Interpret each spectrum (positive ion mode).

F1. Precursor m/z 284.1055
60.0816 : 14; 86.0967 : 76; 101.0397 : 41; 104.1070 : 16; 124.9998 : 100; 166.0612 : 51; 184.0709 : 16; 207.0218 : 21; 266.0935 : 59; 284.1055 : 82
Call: Fragments with one fitting formula: 104.1070 C5H14NO+, 101.0397 C8H5+, 86.0967 C5H12N+, 60.0816 C3H10N+. Retention time: 35.2 min.

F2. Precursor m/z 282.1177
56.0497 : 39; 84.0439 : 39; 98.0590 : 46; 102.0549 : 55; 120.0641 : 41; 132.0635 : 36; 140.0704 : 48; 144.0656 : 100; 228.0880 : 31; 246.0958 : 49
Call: Best ion formula, uncertain: C10H20NO8+. Retention time: 36.2 min.

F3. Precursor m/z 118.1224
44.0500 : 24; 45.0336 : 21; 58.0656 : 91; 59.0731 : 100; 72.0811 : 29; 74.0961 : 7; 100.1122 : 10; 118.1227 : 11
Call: Likely N,N-Diethylethanolamine, CCN(CC)CCO (C6H15NO, [M+H]+). Retention time: 34.8 min.
Possible structures for C6H15NO [M+H]+ (probability): N,N-Diethylethanolamine, CCN(CC)CCO 0.80; other 0.20

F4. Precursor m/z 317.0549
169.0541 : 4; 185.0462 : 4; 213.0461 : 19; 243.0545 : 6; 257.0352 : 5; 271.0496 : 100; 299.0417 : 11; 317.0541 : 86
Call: Ranked ion formulas (unconfirmed): C10H13N4O6S+ (score 0.44, explains 74%). Mass differences fit CH2O2 to 271.0496. Retention time: 35.3 min.

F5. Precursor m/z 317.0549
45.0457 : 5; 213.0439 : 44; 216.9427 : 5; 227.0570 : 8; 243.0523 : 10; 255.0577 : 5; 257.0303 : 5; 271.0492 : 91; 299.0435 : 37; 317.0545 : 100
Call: Mass differences fit H2O to 299.0435, CH2O2 to 271.0492. Retention time: 34.2 min.

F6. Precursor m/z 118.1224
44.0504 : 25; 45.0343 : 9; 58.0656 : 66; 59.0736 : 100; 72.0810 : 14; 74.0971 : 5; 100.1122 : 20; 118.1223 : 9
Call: Likely N,N-Diethylethanolamine, CCN(CC)CCO (C6H15NO, [M+H]+). Retention time: 36.0 min.
Possible structures for C6H15NO [M+H]+ (probability): N,N-Diethylethanolamine, CCN(CC)CCO 0.80; other 0.20

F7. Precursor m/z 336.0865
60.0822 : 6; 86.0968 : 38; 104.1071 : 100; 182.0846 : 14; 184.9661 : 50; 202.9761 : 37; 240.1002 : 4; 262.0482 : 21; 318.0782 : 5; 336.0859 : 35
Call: Fragments with one fitting formula: 104.1071 C5H14NO+, 86.0968 C5H12N+. Retention time: 34.6 min.

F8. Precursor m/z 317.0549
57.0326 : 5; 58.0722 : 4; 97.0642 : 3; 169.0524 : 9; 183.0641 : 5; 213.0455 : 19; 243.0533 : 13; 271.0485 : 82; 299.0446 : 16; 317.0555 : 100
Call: Ranked ion formulas (unconfirmed): C10H13N4O6S+ (score 0.45, explains 81%). Mass differences fit H2O to 299.0446, CH2O2 to 271.0485. Fragments with one fitting formula: 57.0326 C3H5O+. Retention time: 35.9 min.

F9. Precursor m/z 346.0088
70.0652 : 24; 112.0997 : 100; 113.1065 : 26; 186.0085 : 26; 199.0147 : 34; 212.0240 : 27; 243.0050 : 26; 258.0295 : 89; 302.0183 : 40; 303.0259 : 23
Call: Mass differences fit CO2 to 302.0183. Fragments with one fitting formula: 113.1065 C6H13N2+, 70.0652 C4H8N+. Retention time: 36.3 min.

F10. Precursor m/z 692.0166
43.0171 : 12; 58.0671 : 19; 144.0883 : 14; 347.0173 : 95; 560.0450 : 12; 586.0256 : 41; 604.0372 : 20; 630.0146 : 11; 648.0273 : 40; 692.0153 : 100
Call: Mass differences fit CO2 to 648.0273. Fragments with one fitting formula: 43.0171 C2H3O+. Retention time: 36.1 min.

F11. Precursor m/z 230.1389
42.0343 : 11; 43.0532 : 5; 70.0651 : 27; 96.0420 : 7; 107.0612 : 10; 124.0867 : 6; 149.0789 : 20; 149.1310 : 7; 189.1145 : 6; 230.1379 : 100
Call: Best ion formula, uncertain: C11H20NO4+. Retention time: 34.9 min.

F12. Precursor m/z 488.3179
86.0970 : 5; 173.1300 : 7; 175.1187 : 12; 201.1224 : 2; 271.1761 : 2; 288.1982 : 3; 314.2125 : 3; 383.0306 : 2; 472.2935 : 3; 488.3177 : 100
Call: C21H42N7O6+; most likely C21H41N7O6 as [M+H]+. No structure assigned. Retention time: 34.2 min.

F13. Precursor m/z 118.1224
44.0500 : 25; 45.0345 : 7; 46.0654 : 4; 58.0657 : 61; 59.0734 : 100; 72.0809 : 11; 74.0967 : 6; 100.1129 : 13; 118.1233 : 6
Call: Likely N,N-Diethylethanolamine, CCN(CC)CCO (C6H15NO, [M+H]+). Retention time: 35.4 min.
Possible structures for C6H15NO [M+H]+ (probability): N,N-Diethylethanolamine, CCN(CC)CCO 0.80; other 0.20

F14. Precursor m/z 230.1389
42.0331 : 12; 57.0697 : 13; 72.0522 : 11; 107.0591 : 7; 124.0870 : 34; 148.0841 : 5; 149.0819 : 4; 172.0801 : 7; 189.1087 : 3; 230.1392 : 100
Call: Best ion formula, uncertain: C12H16N5+. A better scan would help confirm this. Retention time: 35.4 min.

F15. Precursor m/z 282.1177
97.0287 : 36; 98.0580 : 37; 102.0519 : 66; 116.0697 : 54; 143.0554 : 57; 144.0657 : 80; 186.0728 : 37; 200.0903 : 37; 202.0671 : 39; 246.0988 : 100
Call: Best ion formula, uncertain: C10H20NO8+. Retention time: 35.6 min.

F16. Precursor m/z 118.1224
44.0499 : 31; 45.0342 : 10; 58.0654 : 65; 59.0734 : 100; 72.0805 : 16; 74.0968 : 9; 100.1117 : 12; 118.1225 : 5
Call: Likely N,N-Diethylethanolamine, CCN(CC)CCO (C6H15NO, [M+H]+). Retention time: 34.3 min.
Possible structures for C6H15NO [M+H]+ (probability): N,N-Diethylethanolamine, CCN(CC)CCO 0.80; other 0.20

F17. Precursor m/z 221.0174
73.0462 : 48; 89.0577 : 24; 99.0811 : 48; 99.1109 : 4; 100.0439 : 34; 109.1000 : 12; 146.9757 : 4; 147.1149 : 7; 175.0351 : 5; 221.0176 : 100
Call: Best ion formula, uncertain: C8H14BrO2+. A better scan would help confirm this. Retention time: 34.7 min.

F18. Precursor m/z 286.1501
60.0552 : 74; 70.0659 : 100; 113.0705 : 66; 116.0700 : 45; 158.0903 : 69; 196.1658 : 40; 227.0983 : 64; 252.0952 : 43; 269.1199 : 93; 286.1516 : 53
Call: Best ion formula, uncertain: C11H20N5O4+. Retention time: 36.3 min.

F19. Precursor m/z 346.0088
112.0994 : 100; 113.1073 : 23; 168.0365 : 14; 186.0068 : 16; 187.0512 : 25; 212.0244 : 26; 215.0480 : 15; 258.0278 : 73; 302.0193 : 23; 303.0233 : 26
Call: Mass differences fit CO2 to 302.0193. Fragments with one fitting formula: 113.1073 C6H13N2+. Retention time: 35.8 min.

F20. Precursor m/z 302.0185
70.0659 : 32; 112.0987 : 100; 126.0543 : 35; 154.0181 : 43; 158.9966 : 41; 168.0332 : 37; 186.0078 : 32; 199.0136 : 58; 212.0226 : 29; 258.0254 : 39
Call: Fragments with one fitting formula: 70.0659 C4H8N+. Retention time: 35.9 min.

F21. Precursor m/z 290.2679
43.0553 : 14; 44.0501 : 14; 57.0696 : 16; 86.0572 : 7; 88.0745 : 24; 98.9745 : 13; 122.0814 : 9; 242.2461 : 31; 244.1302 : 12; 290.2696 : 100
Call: Best ion formula, uncertain: C16H36NO3+. Retention time: 36.3 min.
Possible structures for C16H32O3 [M+NH4]+ (probability): 16-hydroxypalmitic acid, O=C(O)CCCCCCCCCCCCCCCO 0.23; hydroxyhexadecanoate, CCCCCCCCCCCCCCC(O)C(=O)O 0.04; other 0.73

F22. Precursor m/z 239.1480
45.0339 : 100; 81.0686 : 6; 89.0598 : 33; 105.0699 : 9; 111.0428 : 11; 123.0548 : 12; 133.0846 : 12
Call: [M+H]+ of C10H22O6; probably pentaethylene glycol, OCCOCCOCCOCCOCCO or a near isomer. Retention time: 34.8 min.
Possible structures for C10H22O6 [M+H]+ (probability): pentaethylene glycol, OCCOCCOCCOCCOCCO 0.37; other 0.63

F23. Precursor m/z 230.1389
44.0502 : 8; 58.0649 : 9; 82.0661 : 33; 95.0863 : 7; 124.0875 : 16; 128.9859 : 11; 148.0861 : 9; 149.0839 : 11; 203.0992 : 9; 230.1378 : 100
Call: C12H16N5+; most likely C12H15N5 as [M+H]+. No structure assigned. Likely class: Diazines. A better scan would help confirm this. Retention time: 36.0 min.
Possible structures for C12H15N5 [M+H]+ (probability): Cc1cc(Nc2cc(C)nc(C)n2)nc(C)n1 0.17; Cc1cc(C)nc(Nc2nc(C)cc(C)n2)n1 0.15; other 0.68

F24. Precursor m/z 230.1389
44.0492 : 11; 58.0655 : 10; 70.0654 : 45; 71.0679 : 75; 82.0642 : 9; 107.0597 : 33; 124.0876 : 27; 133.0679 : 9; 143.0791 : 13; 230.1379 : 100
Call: C12H16N5+; most likely C12H15N5 as [M+H]+. No structure assigned. Likely class: Diazines. A better scan would help confirm this. Retention time: 34.2 min.
Possible structures for C12H15N5 [M+H]+ (probability): Cc1cc(Nc2cc(C)nc(C)n2)nc(C)n1 0.17; Cc1cc(C)nc(Nc2nc(C)cc(C)n2)n1 0.15; other 0.68

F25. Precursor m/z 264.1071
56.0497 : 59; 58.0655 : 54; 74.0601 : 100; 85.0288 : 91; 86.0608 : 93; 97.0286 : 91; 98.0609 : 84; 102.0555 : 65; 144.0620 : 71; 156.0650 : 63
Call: Ranked ion formulas (unconfirmed): C10H18NO7+ (score 0.89, explains 81%). If right, neutral C10H17NO7, [M+H]+. Mass differences fit C6H10O5 to 102.0555. Fragments with one fitting formula: 102.0555 C4H8NO2+, 98.0609 C5H8NO+, 86.0608 C4H8NO+, 85.0288 C4H5O2+, 74.0601 C3H8NO+. Retention time: 36.2 min.

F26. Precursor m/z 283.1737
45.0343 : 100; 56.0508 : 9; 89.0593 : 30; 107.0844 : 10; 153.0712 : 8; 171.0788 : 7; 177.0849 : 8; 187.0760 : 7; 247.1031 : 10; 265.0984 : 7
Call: Best ion formula, uncertain: C12H27O7+. A better scan would help confirm this. Retention time: 35.8 min.
Possible structures for C12H26O7 [M+H]+ (probability): Hexaethylene glycol, OCCOCCOCCOCCOCCOCCO 0.25; other 0.75

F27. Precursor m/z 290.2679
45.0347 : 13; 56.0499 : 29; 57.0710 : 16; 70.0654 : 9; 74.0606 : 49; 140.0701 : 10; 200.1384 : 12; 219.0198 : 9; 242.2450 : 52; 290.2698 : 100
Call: Ion formula C16H36NO3+; adduct and structure open. A better scan would help confirm this. Retention time: 35.7 min.

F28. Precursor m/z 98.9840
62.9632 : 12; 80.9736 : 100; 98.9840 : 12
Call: Best ion formula, uncertain: CH4ClO3+. A better scan would help confirm this. Retention time: 35.2 min.
Possible structures for CH3ClO3 [M+H]+ (probability): chloromethanetriol, OC(O)(O)Cl 0.29; other 0.71

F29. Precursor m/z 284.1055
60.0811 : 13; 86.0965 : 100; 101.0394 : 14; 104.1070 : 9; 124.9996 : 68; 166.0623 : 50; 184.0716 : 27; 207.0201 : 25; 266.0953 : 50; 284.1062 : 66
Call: Ranked ion formulas (unconfirmed): C13H19NO4P+ (score 0.45, explains 80%). Mass differences fit H2O to 266.0953. Fragments with one fitting formula: 104.1070 C5H14NO+, 101.0394 C8H5+, 86.0965 C5H12N+, 60.0811 C3H10N+. Retention time: 34.7 min.

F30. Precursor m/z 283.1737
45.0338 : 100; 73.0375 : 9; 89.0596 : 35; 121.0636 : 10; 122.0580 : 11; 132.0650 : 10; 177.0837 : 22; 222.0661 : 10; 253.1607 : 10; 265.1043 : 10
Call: C12H27O7+; most likely C12H26O7 as [M+H]+. No structure assigned. Retention time: 36.3 min.

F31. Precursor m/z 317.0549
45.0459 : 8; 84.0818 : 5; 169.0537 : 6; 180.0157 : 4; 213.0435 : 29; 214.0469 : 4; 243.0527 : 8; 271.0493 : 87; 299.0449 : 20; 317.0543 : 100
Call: Ranked ion formulas (unconfirmed): C10H13N4O6S+ (score 0.45, explains 78%). Mass differences fit H2O to 299.0449, CH2O2 to 271.0493. Fragments with one fitting formula: 84.0818 C5H10N+. Retention time: 34.7 min.

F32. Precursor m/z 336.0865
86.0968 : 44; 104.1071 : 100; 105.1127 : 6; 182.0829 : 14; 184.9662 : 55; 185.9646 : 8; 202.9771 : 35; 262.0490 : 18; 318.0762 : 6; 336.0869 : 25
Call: Fragments with one fitting formula: 104.1071 C5H14NO+, 86.0968 C5H12N+. Retention time: 35.2 min.

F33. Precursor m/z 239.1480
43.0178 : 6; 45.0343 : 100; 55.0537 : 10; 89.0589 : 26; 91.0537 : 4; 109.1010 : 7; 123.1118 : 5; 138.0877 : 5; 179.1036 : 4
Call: [M+H]+ of C10H22O6; best candidate, uncertain: pentaethylene glycol, OCCOCCOCCOCCOCCO. Retention time: 36.0 min.
Possible structures for C10H22O6 [M+H]+ (probability): pentaethylene glycol, OCCOCCOCCOCCOCCO 0.50; other 0.50

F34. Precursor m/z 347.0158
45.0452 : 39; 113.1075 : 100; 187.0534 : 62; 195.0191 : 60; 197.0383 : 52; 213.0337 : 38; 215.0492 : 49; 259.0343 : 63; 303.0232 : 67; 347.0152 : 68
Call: Fragments with one fitting formula: 113.1075 C6H13N2+. Retention time: 35.8 min.

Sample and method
Organism or sample type: Homo sapiens
Mass spectrometer: 6545 Q-TOF LC/MS
Title: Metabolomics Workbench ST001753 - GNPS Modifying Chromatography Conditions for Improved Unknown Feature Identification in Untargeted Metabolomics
